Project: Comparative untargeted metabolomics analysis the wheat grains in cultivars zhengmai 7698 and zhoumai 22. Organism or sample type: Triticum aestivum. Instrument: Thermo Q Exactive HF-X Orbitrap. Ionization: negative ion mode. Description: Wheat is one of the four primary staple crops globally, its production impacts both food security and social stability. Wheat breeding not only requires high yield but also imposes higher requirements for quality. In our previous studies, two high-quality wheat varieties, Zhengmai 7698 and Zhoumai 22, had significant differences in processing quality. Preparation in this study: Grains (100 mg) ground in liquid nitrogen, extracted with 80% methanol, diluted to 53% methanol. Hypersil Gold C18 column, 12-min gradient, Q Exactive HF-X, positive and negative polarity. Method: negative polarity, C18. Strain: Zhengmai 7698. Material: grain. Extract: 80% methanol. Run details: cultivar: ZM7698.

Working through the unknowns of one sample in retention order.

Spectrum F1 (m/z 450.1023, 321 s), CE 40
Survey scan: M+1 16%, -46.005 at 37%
59.0129 / 17 (C2H3O2-)
128.0356 / 9
132.0452 / 20 (C8H6NO-)
132.1037 / 8
157.0540 / 15
158.0603 / 62 (C10H8NO-)
161.0449 / 10 (C6H9O5-)
200.8361 / 8
202.0508 / 38
203.9803 / 8
220.0649 / 9
224.0354 / 35
249.0627 / 13 (C12H11NO5-•)
300.9803 / 59 (C8H6NaO11-)
382.1115 / 100 (C17H20NO9- (loss of CHNaO2))
404.0969 / 87
ID: Best ion formula, uncertain: C18H21NNaO11-. Another ion of the same compound would help confirm this.

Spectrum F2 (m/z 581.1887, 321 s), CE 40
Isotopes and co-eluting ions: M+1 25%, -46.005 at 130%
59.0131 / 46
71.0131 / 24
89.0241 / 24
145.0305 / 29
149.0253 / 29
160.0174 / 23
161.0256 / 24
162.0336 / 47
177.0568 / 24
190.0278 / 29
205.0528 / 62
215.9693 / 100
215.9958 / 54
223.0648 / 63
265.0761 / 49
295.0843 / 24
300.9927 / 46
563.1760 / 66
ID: Ion formula C27H33O14-; adduct and structure open. A better scan would help confirm this.

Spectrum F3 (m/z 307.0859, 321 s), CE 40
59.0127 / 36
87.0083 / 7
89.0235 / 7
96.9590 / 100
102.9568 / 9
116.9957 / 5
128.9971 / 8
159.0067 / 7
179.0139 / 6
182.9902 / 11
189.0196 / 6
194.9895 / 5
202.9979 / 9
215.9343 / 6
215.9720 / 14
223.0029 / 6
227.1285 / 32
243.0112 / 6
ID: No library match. No confident formula. Neutral losses: SO3 to 227.1285. The spectrum may be mixed.

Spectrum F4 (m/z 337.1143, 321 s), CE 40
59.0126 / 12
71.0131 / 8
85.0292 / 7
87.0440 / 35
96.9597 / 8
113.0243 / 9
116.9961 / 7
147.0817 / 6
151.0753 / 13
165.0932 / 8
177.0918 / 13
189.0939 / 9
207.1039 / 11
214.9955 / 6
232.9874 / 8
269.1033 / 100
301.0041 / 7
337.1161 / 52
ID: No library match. Candidate ion formulas, none certain: C14H25O5S2-, score 0.24. The spectrum may be mixed.

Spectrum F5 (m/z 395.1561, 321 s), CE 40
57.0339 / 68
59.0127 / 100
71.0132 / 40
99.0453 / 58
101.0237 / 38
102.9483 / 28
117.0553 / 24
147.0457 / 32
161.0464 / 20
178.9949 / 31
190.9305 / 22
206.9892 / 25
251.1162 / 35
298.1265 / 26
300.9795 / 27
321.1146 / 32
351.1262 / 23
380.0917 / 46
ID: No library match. No confident formula. The spectrum may be mixed.

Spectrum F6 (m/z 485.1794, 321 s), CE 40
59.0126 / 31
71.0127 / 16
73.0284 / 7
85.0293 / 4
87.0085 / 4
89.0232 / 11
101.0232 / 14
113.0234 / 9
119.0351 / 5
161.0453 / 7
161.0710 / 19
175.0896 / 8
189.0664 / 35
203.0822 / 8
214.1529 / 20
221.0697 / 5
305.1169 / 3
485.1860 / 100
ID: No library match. No confident formula. The spectrum may be mixed.

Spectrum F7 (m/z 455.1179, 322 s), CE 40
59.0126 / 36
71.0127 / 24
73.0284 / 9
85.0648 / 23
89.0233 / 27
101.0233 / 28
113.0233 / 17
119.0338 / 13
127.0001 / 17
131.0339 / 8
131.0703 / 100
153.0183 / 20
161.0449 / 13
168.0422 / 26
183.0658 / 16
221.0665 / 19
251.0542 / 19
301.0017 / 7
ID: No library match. Candidate ion formulas, none certain: C14H24N4O11P-, score 0.67. Top candidate: [M-H]- of C14H25N4O11P. Under C14H24N4O11P-: main product ions: 221.0665 C9H9N4O3-, 168.0422 C4H11NO4P-, 131.0703 C6H11O3-, 131.0339 C5H7O4-, 119.0338 C4H7O4-, 113.0233 C5H5O3-, 101.0233 C4H5O3-, 89.0233 C3H5O3-, 85.0648 C5H9O-, 73.0284 C3H5O2-, 71.0127 C3H3O2-, 59.0126 C2H3O2-. The spectrum may be mixed.

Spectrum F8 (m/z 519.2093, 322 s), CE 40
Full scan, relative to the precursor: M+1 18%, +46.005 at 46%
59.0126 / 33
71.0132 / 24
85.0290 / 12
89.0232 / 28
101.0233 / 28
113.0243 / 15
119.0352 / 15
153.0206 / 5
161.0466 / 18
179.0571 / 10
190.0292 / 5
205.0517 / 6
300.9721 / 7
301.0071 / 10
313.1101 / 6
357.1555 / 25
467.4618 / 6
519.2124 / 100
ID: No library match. Candidate ion formulas, none certain: C24H31N4O9-, score 0.18. Neutral losses: C6H10O5 to 357.1555.

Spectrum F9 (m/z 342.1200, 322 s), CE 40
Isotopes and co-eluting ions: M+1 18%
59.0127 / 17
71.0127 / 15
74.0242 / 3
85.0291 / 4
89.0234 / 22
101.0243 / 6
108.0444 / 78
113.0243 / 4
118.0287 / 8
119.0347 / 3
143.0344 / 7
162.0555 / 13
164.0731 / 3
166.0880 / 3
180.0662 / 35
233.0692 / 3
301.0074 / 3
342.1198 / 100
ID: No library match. No confident formula. Neutral losses: C6H10O5 to 180.0662, C6H12O6 to 162.0555.

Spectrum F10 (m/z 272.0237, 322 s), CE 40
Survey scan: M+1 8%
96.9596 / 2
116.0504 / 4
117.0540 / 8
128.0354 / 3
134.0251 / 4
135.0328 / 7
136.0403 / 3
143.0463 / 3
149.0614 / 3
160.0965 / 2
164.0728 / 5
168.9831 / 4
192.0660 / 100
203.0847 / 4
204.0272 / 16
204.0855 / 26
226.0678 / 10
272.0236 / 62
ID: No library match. Candidate ion formulas, none certain: C10H10NO6S-, score 0.38. Neutral losses: SO3 to 192.0660.

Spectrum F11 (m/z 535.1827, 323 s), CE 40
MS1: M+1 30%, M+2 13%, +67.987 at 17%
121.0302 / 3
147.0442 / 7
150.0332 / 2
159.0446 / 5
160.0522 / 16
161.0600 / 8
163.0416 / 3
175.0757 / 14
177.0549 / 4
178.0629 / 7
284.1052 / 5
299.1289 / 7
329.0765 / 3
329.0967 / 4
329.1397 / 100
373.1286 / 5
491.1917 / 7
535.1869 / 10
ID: Best ion formula, uncertain: C26H31O12-. Another ion of the same compound would help confirm this.

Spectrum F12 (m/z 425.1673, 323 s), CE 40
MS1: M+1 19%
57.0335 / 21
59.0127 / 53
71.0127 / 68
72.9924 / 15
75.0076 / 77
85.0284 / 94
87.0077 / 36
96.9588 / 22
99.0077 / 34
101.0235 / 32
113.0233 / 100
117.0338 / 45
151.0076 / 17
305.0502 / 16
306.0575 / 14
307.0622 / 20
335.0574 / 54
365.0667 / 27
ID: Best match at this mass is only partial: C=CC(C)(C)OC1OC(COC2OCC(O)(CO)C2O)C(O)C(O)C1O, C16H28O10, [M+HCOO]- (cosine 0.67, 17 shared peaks). Candidate ion formulas, none certain: C18H25N4O8-, score 0.24.

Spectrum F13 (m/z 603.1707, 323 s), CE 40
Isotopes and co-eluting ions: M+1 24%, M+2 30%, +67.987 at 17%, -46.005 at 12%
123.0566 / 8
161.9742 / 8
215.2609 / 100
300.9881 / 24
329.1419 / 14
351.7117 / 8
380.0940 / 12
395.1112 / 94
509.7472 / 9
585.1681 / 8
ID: Ion formula C27H32NaO14-; adduct and structure open. Another ion of the same compound would help confirm this. Some main peaks are unassigned, so the spectrum may be mixed.

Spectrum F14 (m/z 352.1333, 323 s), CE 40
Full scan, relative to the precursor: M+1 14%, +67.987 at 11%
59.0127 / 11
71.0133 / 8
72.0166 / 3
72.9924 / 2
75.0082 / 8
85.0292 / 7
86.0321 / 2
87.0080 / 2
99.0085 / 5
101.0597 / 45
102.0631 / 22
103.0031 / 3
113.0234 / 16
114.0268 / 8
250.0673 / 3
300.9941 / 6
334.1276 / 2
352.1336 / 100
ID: Likely formula C14H24O10 ([M-H]-, ion C14H23O10-). The selected precursor is its M+1 isotope peak.

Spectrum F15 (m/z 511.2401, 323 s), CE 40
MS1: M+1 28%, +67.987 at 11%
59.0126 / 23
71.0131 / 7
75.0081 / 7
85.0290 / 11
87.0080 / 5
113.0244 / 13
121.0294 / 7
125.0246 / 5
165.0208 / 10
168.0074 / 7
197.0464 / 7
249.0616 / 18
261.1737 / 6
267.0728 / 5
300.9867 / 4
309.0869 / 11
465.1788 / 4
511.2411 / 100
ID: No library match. No confident formula.

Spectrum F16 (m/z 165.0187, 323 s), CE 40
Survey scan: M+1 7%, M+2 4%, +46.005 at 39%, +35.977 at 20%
78.9979 / 3
93.0334 / 3
94.9928 / 3
99.0041 / 4
116.9947 / 14
121.0285 / 100 (C7H5O2- (loss of CO2))
135.0442 / 19
136.9314 / 4
137.0233 / 5 (C7H5O3- (loss of CO))
144.9899 / 13
145.0092 / 2
150.0314 / 13
165.0181 / 28 (C8H5O4- precursor)
ID: Likely formula C8H6O4 ([M-H]-, ion C8H5O4-).
Ranked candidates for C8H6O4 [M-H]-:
27% Terephthalic acid, O=C(O)c1ccc(C(=O)O)cc1
73% something else

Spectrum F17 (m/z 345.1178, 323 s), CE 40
71.0131 / 5 (C3H3O2-)
99.0440 / 9 (C5H7O2-)
113.0242 / 5 (C5H5O3-)
115.0389 / 10 (C5H7O3-)
117.0544 / 10 (C5H9O3-)
120.9953 / 10
161.0812 / 90 (C7H13O4-)
176.9994 / 5
197.0056 / 6 (C6H6NaO6-)
201.0739 / 17 (C7H14NaO5-)
215.2187 / 7
215.2448 / 17
243.0879 / 8
245.0678 / 8
257.0856 / 8 (C8H17O9- (loss of C5H5Na))
257.1338 / 6
327.1104 / 8
345.1165 / 100 (C13H22NaO9- precursor)
ID: Best ion formula, uncertain: C13H22NaO9-. Another ion of the same compound would help confirm this. The spectrum may be mixed.

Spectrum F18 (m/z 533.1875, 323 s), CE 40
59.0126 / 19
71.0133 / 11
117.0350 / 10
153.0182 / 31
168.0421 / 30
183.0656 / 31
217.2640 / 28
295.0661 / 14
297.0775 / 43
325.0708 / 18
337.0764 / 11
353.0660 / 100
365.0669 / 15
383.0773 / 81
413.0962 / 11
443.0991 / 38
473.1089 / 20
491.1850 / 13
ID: Best ion formula, uncertain: C23H33O14-. Another ion of the same compound would help confirm this. The spectrum may be mixed.

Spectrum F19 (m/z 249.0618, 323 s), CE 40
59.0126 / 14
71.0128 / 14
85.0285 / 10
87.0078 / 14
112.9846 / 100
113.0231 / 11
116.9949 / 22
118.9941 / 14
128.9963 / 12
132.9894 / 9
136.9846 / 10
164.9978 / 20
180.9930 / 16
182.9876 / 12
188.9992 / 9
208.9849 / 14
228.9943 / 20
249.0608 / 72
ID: Best ion formula, uncertain: C9H13O8-. A better scan would help confirm this. Some main peaks are unassigned, so the spectrum may be mixed. The spectrum may be mixed.

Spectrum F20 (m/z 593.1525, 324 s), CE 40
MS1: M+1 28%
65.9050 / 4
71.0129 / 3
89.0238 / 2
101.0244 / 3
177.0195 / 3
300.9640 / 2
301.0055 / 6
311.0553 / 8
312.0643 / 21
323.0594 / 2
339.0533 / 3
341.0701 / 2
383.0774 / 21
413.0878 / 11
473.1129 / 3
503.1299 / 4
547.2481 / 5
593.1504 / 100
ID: Likely formula C27H30O15 ([M-H]-, ion C27H29O15-).

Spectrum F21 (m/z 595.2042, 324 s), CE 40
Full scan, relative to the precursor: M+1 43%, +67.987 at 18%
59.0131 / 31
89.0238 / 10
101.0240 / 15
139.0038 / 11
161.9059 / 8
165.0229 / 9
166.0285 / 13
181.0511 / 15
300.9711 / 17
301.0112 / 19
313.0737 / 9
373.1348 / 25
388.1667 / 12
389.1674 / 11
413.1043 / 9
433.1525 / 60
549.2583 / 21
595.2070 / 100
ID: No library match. No confident formula.

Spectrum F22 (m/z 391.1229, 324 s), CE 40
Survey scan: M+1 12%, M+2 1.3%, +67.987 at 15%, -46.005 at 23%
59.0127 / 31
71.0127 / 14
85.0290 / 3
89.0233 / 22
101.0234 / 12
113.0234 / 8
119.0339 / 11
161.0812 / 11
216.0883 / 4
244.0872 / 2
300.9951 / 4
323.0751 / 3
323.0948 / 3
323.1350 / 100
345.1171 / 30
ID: Ion formula C14H24NaO11-; adduct and structure open. Another ion of the same compound would help confirm this.

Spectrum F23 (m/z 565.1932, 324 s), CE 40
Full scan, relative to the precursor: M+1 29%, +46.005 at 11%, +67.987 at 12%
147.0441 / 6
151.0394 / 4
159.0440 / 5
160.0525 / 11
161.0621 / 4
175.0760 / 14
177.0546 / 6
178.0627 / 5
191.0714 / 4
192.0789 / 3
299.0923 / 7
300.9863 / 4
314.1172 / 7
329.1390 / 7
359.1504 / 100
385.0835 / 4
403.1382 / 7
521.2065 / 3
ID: Best ion formula, uncertain: C27H33O13-. Another ion of the same compound would help confirm this.

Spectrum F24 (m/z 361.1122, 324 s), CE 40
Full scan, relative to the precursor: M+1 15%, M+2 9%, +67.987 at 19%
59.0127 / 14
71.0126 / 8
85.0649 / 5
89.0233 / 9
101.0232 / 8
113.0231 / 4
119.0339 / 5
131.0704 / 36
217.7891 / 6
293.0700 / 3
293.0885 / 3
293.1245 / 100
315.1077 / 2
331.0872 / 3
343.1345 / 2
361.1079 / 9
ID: Ion formula C13H22NaO10-; adduct and structure open. Another ion of the same compound would help confirm this.

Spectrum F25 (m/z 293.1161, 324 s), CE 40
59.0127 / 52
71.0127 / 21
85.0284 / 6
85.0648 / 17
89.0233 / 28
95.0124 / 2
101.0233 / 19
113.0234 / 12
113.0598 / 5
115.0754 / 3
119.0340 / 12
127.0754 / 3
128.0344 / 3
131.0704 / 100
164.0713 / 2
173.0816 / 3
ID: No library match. No confident formula. The spectrum may be mixed.
